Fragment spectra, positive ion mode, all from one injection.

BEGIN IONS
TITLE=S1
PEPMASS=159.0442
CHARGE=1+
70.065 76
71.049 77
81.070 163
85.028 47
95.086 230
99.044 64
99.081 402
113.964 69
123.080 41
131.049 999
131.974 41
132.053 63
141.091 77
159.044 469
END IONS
Tentative composition C10H7O2+. Retention 1.4 min.
Structure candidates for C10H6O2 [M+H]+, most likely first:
1,4-Naphthoquinone, O=C1C=CC(=O)c2ccccc21 (0.47)
1,2-Naphthoquinone, O=C1C=Cc2ccccc2C1=O (0.16)
2-(5-oxocyclopenta-1,3-dien-1-yl)cyclopenta-2,4-dien-1-one, O=C1C=CC=C1C1=CC=CC1=O (0.04)
other (0.33)
Assigned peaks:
159.044 precursor
131.049 C9H7O+ loss of CO

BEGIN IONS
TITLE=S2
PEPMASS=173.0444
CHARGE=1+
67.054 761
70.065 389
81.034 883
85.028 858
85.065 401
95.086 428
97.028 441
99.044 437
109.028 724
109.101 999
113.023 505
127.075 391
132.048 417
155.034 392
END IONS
Mass differences fit H2O to 155.034, C2H4O2 to 113.023, CH2O2 + H2O to 109.028, C2H2O3 to 99.044. By mass alone: 155.034 C7H7O4+, 113.023 C5H5O3+, 109.028 C6H5O2+, 99.044 C5H7O2+, 97.028 C5H5O2+, 85.065 C5H9O+, 85.028 C4H5O2+, 81.034 C5H5O+, 67.054 C5H7+. Retention 1.2 min.

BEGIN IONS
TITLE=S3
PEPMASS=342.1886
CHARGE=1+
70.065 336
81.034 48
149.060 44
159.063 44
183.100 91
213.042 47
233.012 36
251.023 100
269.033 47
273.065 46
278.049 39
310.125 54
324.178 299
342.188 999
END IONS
Mass differences fit H2O to 324.178. By mass alone: 81.034 C5H5O+, 70.065 C4H8N+. Possible markers: 70.065 (proline immonium). Ranked ion formulas (unconfirmed): C21H28NOS+ (42% of fragment height); C15H29NNaO6+ (64% of fragment height). Retention 1.5 min.

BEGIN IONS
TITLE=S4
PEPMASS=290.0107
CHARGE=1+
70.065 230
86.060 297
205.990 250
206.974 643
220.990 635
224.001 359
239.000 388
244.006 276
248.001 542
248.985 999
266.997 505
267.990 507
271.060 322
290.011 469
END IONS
Mass differences fit C2H2O to 248.001, CH2O2 to 244.006. By mass alone: 86.060 C4H8NO+, 70.065 C4H8N+. Possible markers: 70.065 (proline immonium). Retention 1.5 min.

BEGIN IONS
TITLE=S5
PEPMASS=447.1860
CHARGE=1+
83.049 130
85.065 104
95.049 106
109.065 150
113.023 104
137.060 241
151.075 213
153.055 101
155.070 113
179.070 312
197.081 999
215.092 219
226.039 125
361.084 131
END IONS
Tentative composition C20H31O11+. Retention 1.3 min.
Assigned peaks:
215.092 C10H15O5+
197.081 C10H13O4+
179.070 C10H11O3+
155.070 C8H11O3+
153.055 C8H9O3+
151.075 C9H11O2+
137.060 C8H9O2+
113.023 C5H5O3+
109.065 C7H9O+
95.049 C6H7O+
85.065 C5H9O+
83.049 C5H7O+

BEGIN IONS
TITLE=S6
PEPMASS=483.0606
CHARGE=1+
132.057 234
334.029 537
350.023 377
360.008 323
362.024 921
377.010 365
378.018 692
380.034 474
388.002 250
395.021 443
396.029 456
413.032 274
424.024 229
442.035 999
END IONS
Probably not a sample metabolite as such: iron adduct ion, FeC16H27O11S+. Retention 1.5 min.

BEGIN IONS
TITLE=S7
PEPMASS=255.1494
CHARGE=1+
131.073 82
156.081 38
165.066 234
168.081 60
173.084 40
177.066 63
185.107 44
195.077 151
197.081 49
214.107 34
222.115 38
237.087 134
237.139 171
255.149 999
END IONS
Probably not a sample metabolite as such: calcium adduct ion, CaC10H23N4O+. Retention 1.3 min.

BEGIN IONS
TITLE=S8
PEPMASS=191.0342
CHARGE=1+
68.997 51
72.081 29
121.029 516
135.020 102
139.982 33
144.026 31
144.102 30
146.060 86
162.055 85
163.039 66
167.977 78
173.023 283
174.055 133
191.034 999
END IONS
Ion C10H7O4+, likely [M+H]+ of C10H6O4; structure open. Retention 1.5 min.
Assigned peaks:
191.034 precursor
163.039 C9H7O3+ loss of CO
121.029 C7H5O2+ loss of C3H2O2
68.997 C3HO2+

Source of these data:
Study organism: Alternaria
Acquired on: Q Exactive
Sample: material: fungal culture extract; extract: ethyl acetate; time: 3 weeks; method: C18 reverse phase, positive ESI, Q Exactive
Project: Chemical and Genetic Fungal Diversity
Keywords: LCMS, ALTERNARIA
Repository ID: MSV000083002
